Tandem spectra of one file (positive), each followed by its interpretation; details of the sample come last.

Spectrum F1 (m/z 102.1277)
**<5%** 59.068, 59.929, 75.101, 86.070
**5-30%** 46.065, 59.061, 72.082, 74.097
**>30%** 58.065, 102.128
Tentatively Triethylamine, CCN(CC)CC (C6H15N, [M+H]+). Class: Organonitrogen compounds. A better scan would help confirm this. It comes off at 820 s.
Possible structures for C6H15N [M+H]+ (probability): Triethylamine, CCN(CC)CC: 54% | hexylamine, CCCCCCN: 3% | not listed: 43%
Peak formulas, by exact mass: m/z 46.065 C2H8N+ (loss of C4H8) | m/z 58.065 C3H8N+ (loss of C3H8) | m/z 74.097 C4H12N+ (loss of C2H4) | m/z 102.128 C6H16N+ (precursor)

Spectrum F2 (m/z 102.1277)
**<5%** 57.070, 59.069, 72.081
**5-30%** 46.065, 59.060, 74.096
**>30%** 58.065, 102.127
[M+H]+ of C6H15N, probably Triethylamine, CCN(CC)CC. Class: Organonitrogen compounds. It comes off at 821 s.
Possible structures for C6H15N [M+H]+ (probability): Triethylamine, CCN(CC)CC: 82% | not listed: 18%
Peak formulas, by exact mass: m/z 46.065 C2H8N+ (loss of C4H8) | m/z 58.065 C3H8N+ (loss of C3H8) | m/z 72.081 C4H10N+ (loss of C2H6) | m/z 74.096 C4H12N+ (loss of C2H4) | m/z 102.127 C6H16N+ (precursor)

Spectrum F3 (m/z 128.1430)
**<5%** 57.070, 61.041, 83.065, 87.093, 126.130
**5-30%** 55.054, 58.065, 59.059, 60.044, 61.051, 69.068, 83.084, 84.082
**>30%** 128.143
C8H18N+; most likely C8H17N as [M+H]+. No structure assigned. It comes off at 817 s.

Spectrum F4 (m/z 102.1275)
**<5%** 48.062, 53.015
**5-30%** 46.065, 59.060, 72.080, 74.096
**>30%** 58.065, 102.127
[M+H]+ of C6H15N, probably Triethylamine, CCN(CC)CC. Class: Organonitrogen compounds. It comes off at 820 s.
Possible structures for C6H15N [M+H]+ (probability): Triethylamine, CCN(CC)CC: 82% | not listed: 18%
Peak formulas, by exact mass: m/z 46.065 C2H8N+ (loss of C4H8) | m/z 58.065 C3H8N+ (loss of C3H8) | m/z 72.080 C4H10N+ (loss of C2H6) | m/z 74.096 C4H12N+ (loss of C2H4) | m/z 102.127 C6H16N+ (precursor)

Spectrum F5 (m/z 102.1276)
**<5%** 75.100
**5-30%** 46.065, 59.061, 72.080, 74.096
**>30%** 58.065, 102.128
[M+H]+ of C6H15N, probably Triethylamine, CCN(CC)CC. Class: Organonitrogen compounds. It comes off at 818 s.
Possible structures for C6H15N [M+H]+ (probability): Triethylamine, CCN(CC)CC: 82% | not listed: 18%
Peak formulas, by exact mass: m/z 46.065 C2H8N+ (loss of C4H8) | m/z 58.065 C3H8N+ (loss of C3H8) | m/z 72.080 C4H10N+ (loss of C2H6) | m/z 74.096 C4H12N+ (loss of C2H4) | m/z 102.128 C6H16N+ (precursor)

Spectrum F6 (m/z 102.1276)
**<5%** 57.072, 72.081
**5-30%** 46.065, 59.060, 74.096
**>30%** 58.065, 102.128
[M+H]+ of C6H15N, probably Triethylamine, CCN(CC)CC. Class: Organonitrogen compounds. It comes off at 817 s.
Possible structures for C6H15N [M+H]+ (probability): Triethylamine, CCN(CC)CC: 82% | not listed: 18%
Peak formulas, by exact mass: m/z 46.065 C2H8N+ (loss of C4H8) | m/z 58.065 C3H8N+ (loss of C3H8) | m/z 72.081 C4H10N+ (loss of C2H6) | m/z 74.096 C4H12N+ (loss of C2H4) | m/z 102.128 C6H16N+ (precursor)

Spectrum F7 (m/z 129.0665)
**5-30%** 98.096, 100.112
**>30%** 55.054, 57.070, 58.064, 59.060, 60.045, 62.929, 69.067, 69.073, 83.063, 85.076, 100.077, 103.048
Tentative composition C5H9N2O2+. It comes off at 818 s.

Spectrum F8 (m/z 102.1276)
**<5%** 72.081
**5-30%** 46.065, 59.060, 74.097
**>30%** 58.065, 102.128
[M+H]+ of C6H15N, probably Triethylamine, CCN(CC)CC. Class: Organonitrogen compounds. It comes off at 819 s.
Possible structures for C6H15N [M+H]+ (probability): Triethylamine, CCN(CC)CC: 82% | not listed: 18%
Peak formulas, by exact mass: m/z 46.065 C2H8N+ (loss of C4H8) | m/z 58.065 C3H8N+ (loss of C3H8) | m/z 72.081 C4H10N+ (loss of C2H6) | m/z 74.097 C4H12N+ (loss of C2H4) | m/z 102.128 C6H16N+ (precursor)

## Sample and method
Source: Dictyotales
Instrument: UHPLC-ESI-MS qTof
Preparation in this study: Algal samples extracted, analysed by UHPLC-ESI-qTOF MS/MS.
Project: Dictyotales metabolomes and phylogeny project
Tags: Dictyotales, Biogeography, Chemotaxonomy, Phylogeny
